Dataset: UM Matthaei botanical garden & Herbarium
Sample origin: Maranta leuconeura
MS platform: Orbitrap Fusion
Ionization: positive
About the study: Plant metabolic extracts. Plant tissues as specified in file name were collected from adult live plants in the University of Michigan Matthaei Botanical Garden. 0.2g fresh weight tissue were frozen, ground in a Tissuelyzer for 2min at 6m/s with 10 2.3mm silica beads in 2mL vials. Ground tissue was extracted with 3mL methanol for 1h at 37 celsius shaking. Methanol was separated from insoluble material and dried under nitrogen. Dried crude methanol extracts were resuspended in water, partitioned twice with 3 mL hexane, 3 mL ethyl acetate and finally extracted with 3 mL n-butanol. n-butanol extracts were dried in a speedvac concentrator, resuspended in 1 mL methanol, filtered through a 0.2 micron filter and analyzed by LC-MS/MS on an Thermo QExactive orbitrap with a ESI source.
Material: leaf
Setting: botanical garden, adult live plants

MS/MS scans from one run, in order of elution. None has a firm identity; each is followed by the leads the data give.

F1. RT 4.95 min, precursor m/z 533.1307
mz 103.0396 abund 32
mz 209.0442 abund 35
mz 259.8924 abund 25
mz 285.0759 abund 93 <C16H13O5+>
mz 297.0758 abund 425 <C17H13O5+>
mz 327.0864 abund 1000 <C18H15O6+>
mz 351.0861 abund 50 <C20H15O6+>
mz 357.0996 abund 30
mz 393.0536 abund 30
mz 393.0964 abund 129 <C22H17O7+>
mz 411.1058 abund 37
mz 429.1173 abund 38
mz 471.1297 abund 51 <C24H23O10+ (loss of CH2O3)>
mz 489.1358 abund 64
mz 515.1183 abund 58 <C25H23O12+ (loss of H2O)>
Identity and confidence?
[M+H]+ of C25H24O13; a weak lead is COc1ccc(-c2cc(=O)c3c(O)c(C4OC(COC(=O)CC(=O)O)C(O)C(O)C4O)c(O)cc3o2)cc1 or something close to it. Estimated probability 0.52.

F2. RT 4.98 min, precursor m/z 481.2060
mz 203.0509 abund 28
mz 215.1430 abund 371 <C15H19O+>
mz 227.0005 abund 27 <C3H8NaO10+>
mz 289.0528 abund 505 <C9H14NaO9+>
mz 332.1196 abund 36
mz 348.3853 abund 28
mz 437.2145 abund 208 <C21H34NaO8+ (loss of CO2)>
mz 463.1924 abund 177 <C22H32NaO9+ (loss of H2O)>
mz 481.2044 abund 1000 <precursor>
Which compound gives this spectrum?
Likely formula C22H34O10 ([M+Na]+, ion C22H34NaO10+). This scan alone may not settle the call. Estimated probability 0.92.
Possible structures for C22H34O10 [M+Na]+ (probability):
CC1=CC(O)CC(C)(C)C1C=CC(C)OC1OC(COC(=O)CC(=O)O)C(O)C(O)C1O (in silico), p=9%
CC1=C(C=CC(C)O)C(C)(C)CC(OC2OC(COC(=O)CC(=O)O)C(O)C(O)C2O)C1 (in silico), p=3%
other, p=88%

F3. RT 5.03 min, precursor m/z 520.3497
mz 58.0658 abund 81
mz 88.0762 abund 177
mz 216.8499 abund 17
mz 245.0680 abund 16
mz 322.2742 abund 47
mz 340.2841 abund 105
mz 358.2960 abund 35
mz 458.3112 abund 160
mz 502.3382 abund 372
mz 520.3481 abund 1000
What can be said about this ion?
Ranked ion formulas (unconfirmed): C26H50NO9+ (95% of fragment height). If right, neutral C26H49NO9, [M+H]+. Assuming C26H50NO9+: fragment formulas: 502.3382 C26H48NO8+, 458.3112 C24H44NO7+, 358.2960 C20H40NO4+, 340.2841 C20H38NO3+, 322.2742 C20H36NO2+, 88.0762 C4H10NO+, 58.0658 C3H8N+. Neutral losses: H2O to 502.3382.
